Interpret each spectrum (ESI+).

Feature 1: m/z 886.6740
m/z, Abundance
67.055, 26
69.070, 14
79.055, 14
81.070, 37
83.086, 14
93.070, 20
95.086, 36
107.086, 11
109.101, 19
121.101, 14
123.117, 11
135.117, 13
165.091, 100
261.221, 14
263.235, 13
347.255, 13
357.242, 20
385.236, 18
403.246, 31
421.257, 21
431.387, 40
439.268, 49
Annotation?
Small ions: 135.117 C10H15+, 123.117 C9H15+, 121.101 C9H13+, 109.101 C8H13+, 107.086 C8H11+, 95.086 C7H11+, 93.070 C7H9+, 83.086 C6H11+, 81.070 C6H9+, 79.055 C6H7+, 69.070 C5H9+, 67.055 C5H7+. No confident formula. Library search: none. tR 849 s.

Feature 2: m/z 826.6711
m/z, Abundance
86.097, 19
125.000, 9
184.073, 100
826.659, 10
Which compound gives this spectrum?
Ion C48H93NO7P+, likely [M+H]+ of C48H92NO7P; structure open. Class: Glycerophospholipids. Estimated probability 0.88. tR 852 s.
Peak formulas, by exact mass: 184.073 = C5H15NO4P+; 125.000 = C2H6O4P+; 86.097 = C5H12N+

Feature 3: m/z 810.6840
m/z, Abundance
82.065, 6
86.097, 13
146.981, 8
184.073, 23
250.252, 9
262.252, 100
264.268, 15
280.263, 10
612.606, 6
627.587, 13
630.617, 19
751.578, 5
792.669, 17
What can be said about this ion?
Likely the lipid HexCer 42:2;O2 (C48H91NO8, [M+H]+). Estimated probability 0.85. tR 856 s.
Peak formulas, by exact mass: 792.669 = C48H90NO7+ (loss of H2O); 630.617 = C42H80NO2+ (loss of C6H12O6); 612.606 = C42H78NO+ (loss of C6H14O7); 280.263 = C18H34NO+; 264.268 = C18H34N+; 262.252 = C18H32N+; 250.252 = C17H32N+; 184.073 = C9H12O4+•; 86.097 = C5H12N+; 82.065 = C5H8N+

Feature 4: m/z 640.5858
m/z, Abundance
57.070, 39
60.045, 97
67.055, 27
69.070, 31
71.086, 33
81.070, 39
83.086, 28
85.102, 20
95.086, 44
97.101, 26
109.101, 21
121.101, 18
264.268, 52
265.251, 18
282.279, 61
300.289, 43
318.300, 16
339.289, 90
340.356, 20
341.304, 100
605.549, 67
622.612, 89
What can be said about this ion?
The ion is C39H78NO5+. Class: Glycerolipids. This scan alone may not settle the call. Estimated probability 0.97. tR 859 s.
Peak formulas, by exact mass: 605.549 = C39H73O4+ (loss of H2O + NH3); 341.304 = C21H41O3+; 339.289 = C21H39O3+; 318.300 = C18H40NO3+; 282.279 = C18H36NO+; 121.101 = C9H13+; 109.101 = C8H13+; 97.101 = C7H13+; 95.086 = C7H11+; 85.102 = C6H13+; 83.086 = C6H11+; 81.070 = C6H9+; 71.086 = C5H11+; 69.070 = C5H9+; 67.055 = C5H7+; 57.070 = C4H9+

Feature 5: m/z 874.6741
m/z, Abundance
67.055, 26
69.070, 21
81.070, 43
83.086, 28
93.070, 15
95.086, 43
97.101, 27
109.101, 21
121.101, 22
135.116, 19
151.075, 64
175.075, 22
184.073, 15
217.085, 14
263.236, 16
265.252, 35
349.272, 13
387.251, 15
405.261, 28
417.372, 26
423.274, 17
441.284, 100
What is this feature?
Small ions: 135.116 C10H15+, 121.101 C9H13+, 109.101 C8H13+, 97.101 C7H13+, 95.086 C7H11+, 93.070 C7H9+, 83.086 C6H11+, 81.070 C6H9+, 69.070 C5H9+, 67.055 C5H7+. No confident formula. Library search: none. tR 863 s.

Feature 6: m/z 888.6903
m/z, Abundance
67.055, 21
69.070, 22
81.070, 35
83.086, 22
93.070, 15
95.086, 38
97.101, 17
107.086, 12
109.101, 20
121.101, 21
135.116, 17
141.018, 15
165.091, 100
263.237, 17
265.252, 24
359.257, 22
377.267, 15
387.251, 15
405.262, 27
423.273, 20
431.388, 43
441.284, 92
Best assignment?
Small ions: 135.116 C10H15+, 121.101 C9H13+, 109.101 C8H13+, 107.086 C8H11+, 97.101 C7H13+, 95.086 C7H11+, 93.070 C7H9+, 83.086 C6H11+, 81.070 C6H9+, 69.070 C5H9+, 67.055 C5H7+. No confident formula. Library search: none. tR 870 s.

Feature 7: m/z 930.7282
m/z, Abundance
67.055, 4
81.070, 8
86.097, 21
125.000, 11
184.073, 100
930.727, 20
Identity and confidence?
Likely the lipid PC O-48:7 (C56H100NO7P, [M+H]+). Estimated probability 0.80. tR 873 s.
Peak formulas, by exact mass: 930.727 = C56H101NO7P+ (precursor); 184.073 = C5H15NO4P+; 125.000 = C2H6O4P+; 86.097 = C5H12N+; 81.070 = C6H9+; 67.055 = C5H7+

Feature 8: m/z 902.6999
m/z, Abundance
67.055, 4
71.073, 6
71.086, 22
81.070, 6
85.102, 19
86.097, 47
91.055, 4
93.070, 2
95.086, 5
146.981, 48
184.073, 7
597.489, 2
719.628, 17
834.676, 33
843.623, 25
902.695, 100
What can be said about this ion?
Small ions: 95.086 C7H11+, 91.055 C7H7+, 86.097 C5H12N+, 85.102 C6H13+, 81.070 C6H9+, 71.086 C5H11+, 67.055 C5H7+. No confident formula. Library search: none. tR 880 s.

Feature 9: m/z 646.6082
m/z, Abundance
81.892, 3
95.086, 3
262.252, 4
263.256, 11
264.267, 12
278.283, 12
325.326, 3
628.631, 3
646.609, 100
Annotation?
Likely the lipid Cer 40:0;O2 (C40H81NO3, [M+Na]+). Another ion of the same compound would help confirm this. Estimated probability 0.83. tR 886 s.
Peak formulas, by exact mass: 646.609 = C40H81NNaO3+ (precursor); 264.267 = C16H35NNa+; 95.086 = C7H11+

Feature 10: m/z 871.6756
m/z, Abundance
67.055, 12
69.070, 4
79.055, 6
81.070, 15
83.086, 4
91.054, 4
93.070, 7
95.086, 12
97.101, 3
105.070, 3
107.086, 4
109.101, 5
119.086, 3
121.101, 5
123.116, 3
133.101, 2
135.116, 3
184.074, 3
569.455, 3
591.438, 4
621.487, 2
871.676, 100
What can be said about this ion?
Tentative composition C55H92NaO6+. tR 902 s.
Peak formulas, by exact mass: 871.676 = C55H92NaO6+ (precursor); 591.438 = C37H60NaO4+; 184.074 = C9H12O4+•; 135.116 = C10H15+; 133.101 = C10H13+; 123.116 = C9H15+; 121.101 = C9H13+; 119.086 = C9H11+; 109.101 = C8H13+; 107.086 = C8H11+; 105.070 = C8H9+; 97.101 = C7H13+; 95.086 = C7H11+; 93.070 = C7H9+; 91.054 = C7H7+; 83.086 = C6H11+; 81.070 = C6H9+; 79.055 = C6H7+; 69.070 = C5H9+; 67.055 = C5H7+

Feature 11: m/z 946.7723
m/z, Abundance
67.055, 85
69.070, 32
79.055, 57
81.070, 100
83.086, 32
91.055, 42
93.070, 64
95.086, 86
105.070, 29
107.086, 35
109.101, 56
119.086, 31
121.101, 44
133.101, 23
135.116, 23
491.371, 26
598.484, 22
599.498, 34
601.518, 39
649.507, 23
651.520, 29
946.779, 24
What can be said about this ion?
Tentative composition C61H102NO6+. The selected precursor is its M+2 isotope peak. Estimated probability 0.61. tR 903 s.

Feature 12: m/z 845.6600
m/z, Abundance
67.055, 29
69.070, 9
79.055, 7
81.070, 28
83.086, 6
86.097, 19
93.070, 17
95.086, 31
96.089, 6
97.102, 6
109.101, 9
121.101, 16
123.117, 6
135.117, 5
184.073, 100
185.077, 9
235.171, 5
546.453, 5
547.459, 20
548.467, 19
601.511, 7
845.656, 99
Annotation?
Small ions: 123.117 C9H15+, 121.101 C9H13+, 109.101 C8H13+, 97.102 C7H13+, 95.086 C7H11+, 93.070 C7H9+, 86.097 C5H12N+, 83.086 C6H11+, 81.070 C6H9+, 79.055 C6H7+, 69.070 C5H9+, 67.055 C5H7+. No confident formula. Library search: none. tR 905 s.

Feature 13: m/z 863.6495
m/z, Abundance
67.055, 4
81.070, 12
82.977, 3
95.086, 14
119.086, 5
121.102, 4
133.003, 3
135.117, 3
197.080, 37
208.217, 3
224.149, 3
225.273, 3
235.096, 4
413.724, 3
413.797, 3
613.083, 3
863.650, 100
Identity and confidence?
Tentative composition C53H92KO6+. tR 909 s.
Peak formulas, by exact mass: 863.650 = C53H92KO6+ (precursor); 235.096 = C13H15O4+; 197.080 = C10H13O4+; 135.117 = C10H15+; 121.102 = C9H13+; 119.086 = C9H11+; 95.086 = C7H11+; 81.070 = C6H9+; 67.055 = C5H7+

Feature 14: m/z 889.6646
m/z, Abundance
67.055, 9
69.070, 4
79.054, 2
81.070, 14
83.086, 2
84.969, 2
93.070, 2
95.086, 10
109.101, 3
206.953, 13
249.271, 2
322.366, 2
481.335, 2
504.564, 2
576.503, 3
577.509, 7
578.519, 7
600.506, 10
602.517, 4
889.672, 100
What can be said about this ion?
Tentative composition C55H94KO6+. Another ion of the same compound would help confirm this. Estimated probability 0.53. tR 918 s.
Peak formulas, by exact mass: 889.672 = C55H94KO6+ (precursor); 602.517 = C41H71K+•; 600.506 = C41H69K+•; 578.519 = C39H71K+•; 576.503 = C39H69K+•; 109.101 = C8H13+; 95.086 = C7H11+; 93.070 = C7H9+; 84.969 = CH2KO2+; 83.086 = C6H11+; 81.070 = C6H9+; 79.054 = C6H7+; 69.070 = C5H9+; 67.055 = C5H7+

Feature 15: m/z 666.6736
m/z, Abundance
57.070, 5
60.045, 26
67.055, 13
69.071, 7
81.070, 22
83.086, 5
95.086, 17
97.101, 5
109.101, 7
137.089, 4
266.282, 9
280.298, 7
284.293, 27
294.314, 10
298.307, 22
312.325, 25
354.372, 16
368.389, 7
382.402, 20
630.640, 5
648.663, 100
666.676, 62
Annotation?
Small ions: 109.101 C8H13+, 95.086 C7H11+, 83.086 C6H11+, 81.070 C6H9+, 69.071 C5H9+, 60.045 C2H6NO+, 57.070 C4H9+. No confident formula. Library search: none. tR 918 s.

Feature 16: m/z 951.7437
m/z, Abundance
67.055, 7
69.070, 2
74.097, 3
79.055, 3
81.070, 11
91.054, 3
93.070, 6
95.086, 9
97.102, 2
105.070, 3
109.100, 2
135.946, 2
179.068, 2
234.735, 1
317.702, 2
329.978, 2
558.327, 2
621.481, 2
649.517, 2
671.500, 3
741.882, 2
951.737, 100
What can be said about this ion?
Small ions: 105.070 C8H9+, 97.102 C7H13+, 95.086 C7H11+, 93.070 C7H9+, 91.054 C7H7+, 81.070 C6H9+, 79.055 C6H7+, 74.097 C4H12N+, 69.070 C5H9+, 67.055 C5H7+. No confident formula. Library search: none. tR 927 s.

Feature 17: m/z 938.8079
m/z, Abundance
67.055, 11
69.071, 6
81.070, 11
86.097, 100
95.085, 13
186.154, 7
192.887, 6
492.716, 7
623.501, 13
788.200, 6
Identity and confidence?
Small ions: 95.085 C7H11+, 86.097 C5H12N+, 81.070 C6H9+, 67.055 C5H7+. No confident formula. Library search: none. tR 935 s.

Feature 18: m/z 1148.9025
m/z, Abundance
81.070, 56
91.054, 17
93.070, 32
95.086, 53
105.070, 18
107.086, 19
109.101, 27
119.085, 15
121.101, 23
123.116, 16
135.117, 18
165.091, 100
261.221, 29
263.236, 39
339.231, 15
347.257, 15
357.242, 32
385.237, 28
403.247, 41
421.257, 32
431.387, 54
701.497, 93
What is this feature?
Small ions: 135.117 C10H15+, 123.116 C9H15+, 121.101 C9H13+, 119.085 C9H11+, 109.101 C8H13+, 107.086 C8H11+, 105.070 C8H9+, 95.086 C7H11+, 93.070 C7H9+, 91.054 C7H7+, 81.070 C6H9+. No confident formula. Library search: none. tR 940 s.

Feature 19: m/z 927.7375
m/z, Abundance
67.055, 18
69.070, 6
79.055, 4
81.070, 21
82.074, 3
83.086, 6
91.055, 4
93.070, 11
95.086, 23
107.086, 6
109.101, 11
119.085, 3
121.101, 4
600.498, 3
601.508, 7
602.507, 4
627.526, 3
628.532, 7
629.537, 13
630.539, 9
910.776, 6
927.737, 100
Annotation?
Tentative composition C59H100NaO6+. tR 946 s.
Peak formulas, by exact mass: 927.737 = C59H100NaO6+ (precursor); 630.539 = C44H70O2+•; 602.507 = C42H66O2+•; 121.101 = C9H13+; 119.085 = C9H11+; 109.101 = C8H13+; 107.086 = C8H11+; 95.086 = C7H11+; 93.070 = C7H9+; 91.055 = C7H7+; 83.086 = C6H11+; 81.070 = C6H9+; 79.055 = C6H7+; 69.070 = C5H9+; 67.055 = C5H7+

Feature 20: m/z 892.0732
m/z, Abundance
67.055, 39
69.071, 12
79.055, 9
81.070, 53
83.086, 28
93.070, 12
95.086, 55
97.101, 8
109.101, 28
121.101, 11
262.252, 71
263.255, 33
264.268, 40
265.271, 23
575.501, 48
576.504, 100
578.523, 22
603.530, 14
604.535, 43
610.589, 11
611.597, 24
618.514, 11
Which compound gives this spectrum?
Small ions: 121.101 C9H13+, 109.101 C8H13+, 97.101 C7H13+, 95.086 C7H11+, 93.070 C7H9+, 83.086 C6H11+, 81.070 C6H9+, 79.055 C6H7+, 69.071 C5H9+, 67.055 C5H7+. No confident formula. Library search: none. tR 946 s.

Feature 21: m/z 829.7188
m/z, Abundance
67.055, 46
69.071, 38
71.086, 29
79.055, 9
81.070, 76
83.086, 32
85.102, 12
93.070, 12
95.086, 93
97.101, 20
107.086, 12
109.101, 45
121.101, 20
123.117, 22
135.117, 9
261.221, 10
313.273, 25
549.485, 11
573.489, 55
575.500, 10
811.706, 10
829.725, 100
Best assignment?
Small ions: 135.117 C10H15+, 123.117 C9H15+, 121.101 C9H13+, 109.101 C8H13+, 107.086 C8H11+, 97.101 C7H13+, 95.086 C7H11+, 93.070 C7H9+, 85.102 C6H13+, 83.086 C6H11+, 81.070 C6H9+, 79.055 C6H7+, 71.086 C5H11+, 69.071 C5H9+, 67.055 C5H7+. No confident formula. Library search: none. tR 950 s.

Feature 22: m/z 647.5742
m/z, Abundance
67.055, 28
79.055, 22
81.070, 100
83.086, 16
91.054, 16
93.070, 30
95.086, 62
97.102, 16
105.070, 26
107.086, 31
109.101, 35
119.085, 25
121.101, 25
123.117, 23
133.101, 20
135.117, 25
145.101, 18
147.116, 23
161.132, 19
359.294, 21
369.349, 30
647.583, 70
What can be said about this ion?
Formula candidates: C45H75O2+ (82% of fragment height). Under C45H75O2+: fragment formulas: 359.294 C24H39O2+, 161.132 C12H17+, 145.101 C11H13+, 135.117 C10H15+, 133.101 C10H13+, 123.117 C9H15+, 121.101 C9H13+, 119.085 C9H11+, 109.101 C8H13+, 107.086 C8H11+, 105.070 C8H9+, 97.102 C7H13+, 95.086 C7H11+, 93.070 C7H9+, 91.054 C7H7+, 83.086 C6H11+, 81.070 C6H9+, 79.055 C6H7+, 67.055 C5H7+. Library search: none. tR 954 s.

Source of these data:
Species: Homo sapiens
Mass spectrometer: Q-Exactive HF
Time: after training
Treatment: after mindfulness training
Data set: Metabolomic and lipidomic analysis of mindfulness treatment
